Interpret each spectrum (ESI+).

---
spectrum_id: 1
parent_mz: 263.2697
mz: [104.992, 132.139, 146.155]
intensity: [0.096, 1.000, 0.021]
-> Tentative composition C14H35N2O2+. Observed at 1897 s.
Annotated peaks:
- 132.139 = C7H18NO+

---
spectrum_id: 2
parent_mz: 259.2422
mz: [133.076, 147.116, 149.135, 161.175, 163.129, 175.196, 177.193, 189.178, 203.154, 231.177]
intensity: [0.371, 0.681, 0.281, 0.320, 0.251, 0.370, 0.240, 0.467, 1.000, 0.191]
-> The ion is C19H31+. This scan alone may not settle the call. Some main peaks are unassigned, so the spectrum may be mixed. Observed at 1762 s.

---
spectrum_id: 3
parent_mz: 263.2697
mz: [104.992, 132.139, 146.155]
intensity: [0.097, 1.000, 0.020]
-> Tentative composition C14H35N2O2+. Observed at 1837 s.
Annotated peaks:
- 132.139 = C7H18NO+

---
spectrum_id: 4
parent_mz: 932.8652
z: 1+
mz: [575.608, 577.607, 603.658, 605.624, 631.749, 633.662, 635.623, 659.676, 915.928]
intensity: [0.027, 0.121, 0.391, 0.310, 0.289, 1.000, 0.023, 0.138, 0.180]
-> Tentative composition C59H114NO6+. This scan alone may not settle the call. Observed at 1766 s.

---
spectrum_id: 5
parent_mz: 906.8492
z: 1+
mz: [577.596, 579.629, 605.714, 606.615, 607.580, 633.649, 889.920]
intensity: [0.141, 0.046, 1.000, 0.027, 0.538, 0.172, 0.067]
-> Tentative composition C57H112NO6+. This scan alone may not settle the call. Observed at 1766 s.

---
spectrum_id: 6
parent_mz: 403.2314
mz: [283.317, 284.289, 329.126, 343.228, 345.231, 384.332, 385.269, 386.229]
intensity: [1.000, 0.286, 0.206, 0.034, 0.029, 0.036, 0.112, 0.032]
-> Tentative composition C20H35O8+. This scan alone may not settle the call. Some main peaks are unassigned, so the spectrum may be mixed. Observed at 1787 s.

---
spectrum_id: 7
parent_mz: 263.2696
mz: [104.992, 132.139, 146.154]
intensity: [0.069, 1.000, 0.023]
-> Tentative composition C14H35N2O2+. Observed at 1776 s.
Annotated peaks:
- 132.139 = C7H18NO+

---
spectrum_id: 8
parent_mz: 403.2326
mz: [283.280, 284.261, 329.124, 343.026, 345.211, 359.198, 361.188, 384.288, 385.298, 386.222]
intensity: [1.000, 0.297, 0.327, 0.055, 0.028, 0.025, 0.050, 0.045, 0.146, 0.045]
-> Tentative composition C20H35O8+. This scan alone may not settle the call. Some main peaks are unassigned, so the spectrum may be mixed. Observed at 1848 s.

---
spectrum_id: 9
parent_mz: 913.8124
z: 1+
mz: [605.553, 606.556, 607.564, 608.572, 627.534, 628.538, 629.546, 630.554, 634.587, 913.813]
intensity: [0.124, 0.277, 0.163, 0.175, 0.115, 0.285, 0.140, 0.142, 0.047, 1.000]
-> Tentative composition C59H107O6+. The selected precursor is its M+2 isotope peak. Observed at 1768 s.

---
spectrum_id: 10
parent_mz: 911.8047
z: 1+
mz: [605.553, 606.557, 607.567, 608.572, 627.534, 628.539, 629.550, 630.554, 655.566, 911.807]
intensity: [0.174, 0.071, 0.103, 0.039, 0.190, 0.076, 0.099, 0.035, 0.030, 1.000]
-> Ion C57H108NaO6+, likely [M+Na]+ of C57H108O6; structure open. Observed at 1766 s.
Annotated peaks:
- 911.807 = C57H108NaO6+ (precursor)
- 655.566 = C41H76NaO4+
- 627.534 = C39H72NaO4+
- 605.553 = C39H73O4+

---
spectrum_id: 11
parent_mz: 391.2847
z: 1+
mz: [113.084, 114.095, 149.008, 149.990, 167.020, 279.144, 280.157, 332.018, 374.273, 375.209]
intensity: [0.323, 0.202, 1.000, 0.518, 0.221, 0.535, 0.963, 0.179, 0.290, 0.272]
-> Tentative composition C24H39O4+. This scan alone may not settle the call. Some main peaks are unassigned, so the spectrum may be mixed. Observed at 1892 s.

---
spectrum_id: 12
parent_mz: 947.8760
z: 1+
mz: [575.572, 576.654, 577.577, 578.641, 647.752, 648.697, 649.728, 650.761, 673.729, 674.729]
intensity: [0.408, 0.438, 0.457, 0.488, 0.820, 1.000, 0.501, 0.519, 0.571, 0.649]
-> Tentative composition C59H115N2O6+. This scan alone may not settle the call. Observed at 1769 s.

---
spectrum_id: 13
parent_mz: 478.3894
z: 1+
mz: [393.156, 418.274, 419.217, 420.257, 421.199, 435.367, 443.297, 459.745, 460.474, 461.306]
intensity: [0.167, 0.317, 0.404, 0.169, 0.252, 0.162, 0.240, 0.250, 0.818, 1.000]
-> Tentative composition C29H52NO4+. This scan alone may not settle the call. Observed at 1902 s.

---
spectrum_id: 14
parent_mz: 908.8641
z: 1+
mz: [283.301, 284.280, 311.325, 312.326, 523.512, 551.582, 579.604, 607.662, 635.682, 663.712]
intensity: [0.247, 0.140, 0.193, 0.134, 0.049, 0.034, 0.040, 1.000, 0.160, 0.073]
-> The ion is C57H114NO6+. This scan alone may not settle the call. Observed at 1826 s.
Annotated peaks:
- 312.326 = C20H42NO+
- 283.301 = C19H39O+

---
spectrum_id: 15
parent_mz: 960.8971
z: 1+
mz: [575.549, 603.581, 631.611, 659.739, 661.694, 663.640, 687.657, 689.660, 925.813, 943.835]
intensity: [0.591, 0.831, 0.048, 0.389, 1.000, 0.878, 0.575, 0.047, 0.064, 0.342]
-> The ion is C61H118NO6+. This scan alone may not settle the call. Observed at 1819 s.

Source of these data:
Sample origin: Homo sapiens
Acquired on: LTQ Velos ETD
Clinical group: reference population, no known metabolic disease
Method: LC-MS/MS lipidomics positive mode
Material: blood plasma
Dataset: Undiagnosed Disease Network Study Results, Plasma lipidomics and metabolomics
